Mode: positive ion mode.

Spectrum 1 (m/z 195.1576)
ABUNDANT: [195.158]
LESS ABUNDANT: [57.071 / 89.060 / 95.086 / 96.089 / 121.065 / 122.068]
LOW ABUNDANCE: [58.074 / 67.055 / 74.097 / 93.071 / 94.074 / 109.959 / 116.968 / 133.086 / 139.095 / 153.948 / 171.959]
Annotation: Ion formula C12H20NO+; adduct and structure open. What was isolated is the M+1 isotope of that ion. RT 20.2 min.

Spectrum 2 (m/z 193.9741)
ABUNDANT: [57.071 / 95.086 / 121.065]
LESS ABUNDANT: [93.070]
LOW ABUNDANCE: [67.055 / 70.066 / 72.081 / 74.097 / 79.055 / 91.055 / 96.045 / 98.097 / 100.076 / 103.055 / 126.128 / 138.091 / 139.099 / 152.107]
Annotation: No confident formula. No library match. RT 20.2 min.

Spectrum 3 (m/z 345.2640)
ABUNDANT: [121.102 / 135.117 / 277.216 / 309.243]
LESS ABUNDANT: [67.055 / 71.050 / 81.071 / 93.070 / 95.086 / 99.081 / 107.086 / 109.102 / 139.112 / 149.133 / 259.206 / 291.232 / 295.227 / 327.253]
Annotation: Tentatively the lipid FA 18:1;O3 methyl ester (C19H36O5, [M+H]+). RT 20.4 min.
Peaks:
  67.055 C5H7+
  71.050 C4H7O+
  81.071 C6H9+
  93.070 C7H9+
  95.086 C7H11+
  99.081 C6H11O+
  107.086 C8H11+
  109.102 C8H13+
  121.102 C9H13+
  135.117 C10H15+
  139.112 C9H15O+
  149.133 C11H17+
  259.206 C18H27O+
  277.216 C18H29O2+
  291.232 C19H31O2+
  295.227 C18H31O3+
  309.243 C19H33O3+
  327.253 C19H35O4+

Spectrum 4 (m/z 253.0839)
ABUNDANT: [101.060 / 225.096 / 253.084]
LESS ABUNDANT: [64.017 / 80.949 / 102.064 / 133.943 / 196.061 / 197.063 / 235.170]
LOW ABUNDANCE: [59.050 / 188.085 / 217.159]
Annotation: Ion formula C14H14NaO3+; adduct and structure open. Another ion of the same compound would help confirm this. RT 20.6 min.

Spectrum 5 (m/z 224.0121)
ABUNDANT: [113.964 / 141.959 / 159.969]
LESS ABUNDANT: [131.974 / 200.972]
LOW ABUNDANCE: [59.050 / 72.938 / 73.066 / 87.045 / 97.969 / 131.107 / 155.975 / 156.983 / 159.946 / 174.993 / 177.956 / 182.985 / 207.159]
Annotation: Likely inorganic or metal-containing ion. RT 20.8 min.

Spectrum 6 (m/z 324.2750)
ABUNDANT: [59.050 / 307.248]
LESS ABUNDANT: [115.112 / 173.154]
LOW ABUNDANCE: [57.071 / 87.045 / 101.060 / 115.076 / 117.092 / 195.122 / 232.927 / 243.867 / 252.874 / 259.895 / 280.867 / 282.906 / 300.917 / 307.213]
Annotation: C16H38NO5+; most likely C16H34O5 as [M+NH4]+. No structure assigned. RT 21.1 min.
Peaks:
  57.071 C4H9+
  59.050 C3H7O+
  87.045 C4H7O2+
  101.060 C5H9O2+
  115.076 C6H11O2+
  115.112 C7H15O+
  117.092 C6H13O2+
  173.154 C10H21O2+
  307.248 C16H35O5+
Possible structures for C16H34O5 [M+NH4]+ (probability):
  CCCCOCC(C)OCC(C)OCC(C)OCC(C)O: 30%
  3-[3-[3-(3-butoxypropoxy)propoxy]propoxy]propan-1-ol, CCCCOCCCOCCCOCCCOCCCO: 21%
  2-[2-[2-(2-butoxypropoxy)propoxy]propoxy]propan-1-ol, CCCCOC(C)COC(C)COC(C)COC(C)CO: 7%
  none of these: 42%

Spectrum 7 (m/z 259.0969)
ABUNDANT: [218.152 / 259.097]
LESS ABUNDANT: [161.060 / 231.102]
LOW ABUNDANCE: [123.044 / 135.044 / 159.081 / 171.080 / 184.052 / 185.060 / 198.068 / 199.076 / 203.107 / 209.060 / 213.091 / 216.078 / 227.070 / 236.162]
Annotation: Likely Yangonin, COc1ccc(C=Cc2cc(OC)cc(=O)o2)cc1 (C15H14O4, [M+H]+). RT 21.8 min.

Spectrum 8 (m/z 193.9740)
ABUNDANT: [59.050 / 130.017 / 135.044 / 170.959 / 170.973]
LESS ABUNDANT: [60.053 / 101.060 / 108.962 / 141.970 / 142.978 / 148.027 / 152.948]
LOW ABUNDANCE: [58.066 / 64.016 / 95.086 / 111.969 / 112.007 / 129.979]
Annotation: No confident formula. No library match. RT 22.0 min.

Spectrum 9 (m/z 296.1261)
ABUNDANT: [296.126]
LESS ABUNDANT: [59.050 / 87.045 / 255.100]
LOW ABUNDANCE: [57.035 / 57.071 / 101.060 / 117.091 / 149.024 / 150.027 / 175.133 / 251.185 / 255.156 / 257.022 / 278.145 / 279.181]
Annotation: Likely Piperlonguminine, CC(C)CNC(=O)C=CC=Cc1ccc2c(c1)OCO2 or a close isomer (C16H19NO3, [M+Na]+). Class: Benzodioxoles. Another ion of the same compound would help confirm this. RT 22.1 min.
Peaks:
  57.035 C3H5O+
  57.071 C4H9+
  59.050 C3H7O+
  87.045 C4H7O2+
  101.060 C5H9O2+
  117.091 C6H13O2+
  149.024 C8H5O3+
  255.100 C14H16NaO3+
  296.126 C16H19NNaO3+ (precursor)

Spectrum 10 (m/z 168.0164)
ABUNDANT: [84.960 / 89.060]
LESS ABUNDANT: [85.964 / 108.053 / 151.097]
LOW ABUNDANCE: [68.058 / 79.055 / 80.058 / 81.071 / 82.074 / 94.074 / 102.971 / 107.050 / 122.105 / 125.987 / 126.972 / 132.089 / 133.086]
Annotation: Likely inorganic or metal-containing ion. RT 22.2 min.

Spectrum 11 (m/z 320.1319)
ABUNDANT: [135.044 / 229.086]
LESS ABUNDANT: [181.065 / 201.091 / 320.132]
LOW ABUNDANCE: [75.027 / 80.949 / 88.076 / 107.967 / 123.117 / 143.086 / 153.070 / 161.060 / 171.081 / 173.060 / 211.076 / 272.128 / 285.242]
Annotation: Tentative composition C17H22NO3S+. RT 23.0 min.
Peaks:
  88.076 C4H10NO+
  135.044 C8H7O2+
  161.060 C10H9O2+
  171.081 C12H11O+
  173.060 C11H9O2+
  181.065 C13H9O+
  201.091 C13H13O2+
  211.076 C14H11O2+
  229.086 C14H13O3+
  320.132 C17H22NO3S+ (precursor)

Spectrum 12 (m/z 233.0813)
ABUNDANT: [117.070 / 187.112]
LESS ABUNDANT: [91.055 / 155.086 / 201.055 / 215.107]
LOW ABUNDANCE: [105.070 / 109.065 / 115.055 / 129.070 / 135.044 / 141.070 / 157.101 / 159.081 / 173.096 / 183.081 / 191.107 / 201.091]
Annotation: Tentative composition C13H13O4+. The call may need more than this one scan. RT 23.6 min.
Peaks:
  91.055 C7H7+
  115.055 C9H7+
  117.070 C9H9+
  129.070 C10H9+
  135.044 C8H7O2+
  155.086 C12H11+
  159.081 C11H11O+
  201.055 C12H9O3+

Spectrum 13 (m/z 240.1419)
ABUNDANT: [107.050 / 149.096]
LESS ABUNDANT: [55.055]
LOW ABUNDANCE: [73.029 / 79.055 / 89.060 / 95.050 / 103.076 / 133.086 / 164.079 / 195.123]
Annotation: Candidate ion formulas, none certain: C13H22NOS+ (56% of fragment height). The first would be C13H21NOS as [M+H]+. Under C13H22NOS+: main product ions: 149.096 C10H13O+, 107.050 C7H7O+, 55.055 C4H7+. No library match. RT 23.7 min.

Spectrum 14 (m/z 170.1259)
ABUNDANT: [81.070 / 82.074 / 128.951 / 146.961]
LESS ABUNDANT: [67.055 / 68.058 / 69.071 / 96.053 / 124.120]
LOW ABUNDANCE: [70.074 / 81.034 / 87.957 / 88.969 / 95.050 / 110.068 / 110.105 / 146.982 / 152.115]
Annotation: Ion formula C10H17O2+; adduct and structure open. What was isolated is the M+1 isotope of that ion. RT 23.8 min.

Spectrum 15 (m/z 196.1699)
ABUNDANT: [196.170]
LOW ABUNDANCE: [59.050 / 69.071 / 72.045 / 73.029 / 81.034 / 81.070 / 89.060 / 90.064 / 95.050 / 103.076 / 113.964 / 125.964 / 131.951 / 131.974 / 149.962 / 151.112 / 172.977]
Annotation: Tentative composition C12H22NO+. RT 23.9 min.

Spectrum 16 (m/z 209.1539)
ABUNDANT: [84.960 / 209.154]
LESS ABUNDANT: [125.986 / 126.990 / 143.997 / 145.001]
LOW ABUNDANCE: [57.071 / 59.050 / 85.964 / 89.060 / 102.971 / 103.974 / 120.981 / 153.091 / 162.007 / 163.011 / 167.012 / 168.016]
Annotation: Tentative composition C13H21O2+. The call may need more than this one scan. Much of the strong signal is not assigned to this ion. RT 24.0 min.

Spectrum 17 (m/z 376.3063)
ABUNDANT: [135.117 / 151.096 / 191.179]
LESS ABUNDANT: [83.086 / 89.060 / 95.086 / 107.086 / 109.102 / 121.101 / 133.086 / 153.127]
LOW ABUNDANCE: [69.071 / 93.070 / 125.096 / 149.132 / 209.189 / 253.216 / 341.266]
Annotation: C20H42NO5+; most likely C20H38O5 as [M+NH4]+. No structure assigned. RT 24.2 min.
Peaks:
  83.086 C6H11+
  93.070 C7H9+
  95.086 C7H11+
  107.086 C8H11+
  109.102 C8H13+
  121.101 C9H13+
  125.096 C8H13O+
  135.117 C10H15+
  149.132 C11H17+
  151.096 C6H15O4+
  153.127 C10H17O+
  191.179 C14H23+

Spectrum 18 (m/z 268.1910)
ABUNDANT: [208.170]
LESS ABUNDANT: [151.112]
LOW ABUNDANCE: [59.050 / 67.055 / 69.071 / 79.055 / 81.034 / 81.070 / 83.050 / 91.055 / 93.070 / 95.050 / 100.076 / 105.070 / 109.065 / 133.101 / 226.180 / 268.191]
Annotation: C15H26NO3+; most likely C15H25NO3 as [M+H]+. No structure assigned. RT 24.3 min.
Peaks:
  69.071 C5H9+
  81.034 C5H5O+
  81.070 C6H9+
  95.050 C6H7O+
  100.076 C5H10NO+
  133.101 C10H13+
  151.112 C10H15O+
  208.170 C13H22NO+
  226.180 C13H24NO2+
  268.191 C15H26NO3+ (precursor)

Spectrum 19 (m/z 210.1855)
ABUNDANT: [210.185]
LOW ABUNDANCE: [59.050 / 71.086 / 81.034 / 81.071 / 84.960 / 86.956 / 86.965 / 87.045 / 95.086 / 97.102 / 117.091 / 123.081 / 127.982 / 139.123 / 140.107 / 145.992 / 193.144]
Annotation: Tentatively the lipid FA 8:2 amide of 2-methylbutylamine (C13H23NO, [M+H]+). RT 24.3 min.
Peaks:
  59.050 C3H7O+
  71.086 C5H11+
  81.034 C5H5O+
  81.071 C6H9+
  95.086 C7H11+
  97.102 C7H13+
  123.081 C8H11O+
  140.107 C8H14NO+
  210.185 C13H24NO+ (precursor)

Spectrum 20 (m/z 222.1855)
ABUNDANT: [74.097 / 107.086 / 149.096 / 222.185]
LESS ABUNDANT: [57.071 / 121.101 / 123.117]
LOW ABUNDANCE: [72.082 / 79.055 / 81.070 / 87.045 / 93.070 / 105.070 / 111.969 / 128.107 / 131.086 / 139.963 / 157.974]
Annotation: C14H24NO+; most likely C14H23NO as [M+H]+. No structure assigned. RT 24.4 min.
Peaks:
  57.071 C4H9+
  72.082 C4H10N+
  74.097 C4H12N+
  79.055 C6H7+
  81.070 C6H9+
  93.070 C7H9+
  105.070 C8H9+
  107.086 C8H11+
  121.101 C9H13+
  123.117 C9H15+
  149.096 C10H13O+
  222.185 C14H24NO+ (precursor)

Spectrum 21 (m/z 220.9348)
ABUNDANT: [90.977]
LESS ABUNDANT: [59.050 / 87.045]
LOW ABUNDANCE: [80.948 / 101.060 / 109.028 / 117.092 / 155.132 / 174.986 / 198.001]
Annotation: No confident formula. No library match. RT 25.0 min.

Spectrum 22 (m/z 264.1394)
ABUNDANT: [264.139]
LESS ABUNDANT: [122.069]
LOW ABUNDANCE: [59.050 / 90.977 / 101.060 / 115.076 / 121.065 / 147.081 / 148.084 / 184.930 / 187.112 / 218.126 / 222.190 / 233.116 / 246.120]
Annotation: Ion formula C13H23NNaOS+; adduct and structure open. Another ion of the same compound would help confirm this. RT 25.1 min.

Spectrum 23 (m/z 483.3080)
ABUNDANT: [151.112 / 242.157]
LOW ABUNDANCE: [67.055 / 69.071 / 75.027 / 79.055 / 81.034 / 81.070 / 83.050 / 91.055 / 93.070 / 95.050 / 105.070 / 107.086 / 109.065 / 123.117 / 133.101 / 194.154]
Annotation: C26H47N2O2S2+; most likely C13H23NOS as [2M+H]+. No structure assigned. Another ion of the same compound would help confirm this. RT 25.1 min.
Peaks:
  69.071 C5H9+
  81.034 C5H5O+
  95.050 C6H7O+
  133.101 C10H13+
  151.112 C10H15O+
  242.157 C13H24NOS+

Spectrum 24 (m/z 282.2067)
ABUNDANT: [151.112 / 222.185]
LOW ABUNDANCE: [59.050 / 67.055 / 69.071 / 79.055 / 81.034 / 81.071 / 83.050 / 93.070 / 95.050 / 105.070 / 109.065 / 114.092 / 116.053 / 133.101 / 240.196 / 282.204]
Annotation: C16H28NO3+; most likely C16H27NO3 as [M+H]+. No structure assigned. RT 25.4 min.
Peaks:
  69.071 C5H9+
  81.034 C5H5O+
  95.050 C6H7O+
  133.101 C10H13+
  151.112 C10H15O+
  222.185 C14H24NO+
  240.196 C14H26NO2+
  282.204 C16H28NO3+ (precursor)

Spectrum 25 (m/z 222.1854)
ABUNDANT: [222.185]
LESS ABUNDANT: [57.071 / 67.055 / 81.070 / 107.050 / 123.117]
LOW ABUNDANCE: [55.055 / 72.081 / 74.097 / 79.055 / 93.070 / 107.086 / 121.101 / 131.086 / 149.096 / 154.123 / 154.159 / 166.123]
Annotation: C14H24NO+; most likely C14H23NO as [M+H]+. No structure assigned. RT 25.6 min.
Peaks:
  55.055 C4H7+
  57.071 C4H9+
  67.055 C5H7+
  74.097 C4H12N+
  79.055 C6H7+
  81.070 C6H9+
  93.070 C7H9+
  107.050 C7H7O+
  107.086 C8H11+
  121.101 C9H13+
  123.117 C9H15+
  149.096 C10H13O+
  154.123 C9H16NO+
  154.159 C10H20N+
  166.123 C10H16NO+
  222.185 C14H24NO+ (precursor)

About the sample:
Organism or sample type: Piper auritum
MS platform: Q Exactive
Material: stem
Study: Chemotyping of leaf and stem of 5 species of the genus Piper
